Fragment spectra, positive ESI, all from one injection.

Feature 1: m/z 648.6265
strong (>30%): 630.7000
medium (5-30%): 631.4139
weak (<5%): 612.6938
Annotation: Ion formula C42H82NO3+; adduct and structure open. This scan alone may not settle the call. Much of the strong signal is not assigned to this ion. Retention 24.5 min.

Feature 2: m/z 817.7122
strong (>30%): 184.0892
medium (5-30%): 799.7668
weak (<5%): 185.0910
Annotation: Ion formula C47H98N2O6P+; adduct and structure open. This scan alone may not settle the call. Retention 24.6 min.

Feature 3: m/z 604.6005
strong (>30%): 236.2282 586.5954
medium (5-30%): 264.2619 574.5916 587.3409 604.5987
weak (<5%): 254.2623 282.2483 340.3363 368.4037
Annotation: Ion formula C40H78NO2+; adduct and structure open. This scan alone may not settle the call. Retention 24.7 min.

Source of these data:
Instrument: LTQ Velos ETD
Study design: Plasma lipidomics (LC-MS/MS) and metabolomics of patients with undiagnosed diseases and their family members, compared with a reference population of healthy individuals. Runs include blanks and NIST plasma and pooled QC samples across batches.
Run type: pooled QC
Method: LC-MS/MS lipidomics, positive mode
Dataset: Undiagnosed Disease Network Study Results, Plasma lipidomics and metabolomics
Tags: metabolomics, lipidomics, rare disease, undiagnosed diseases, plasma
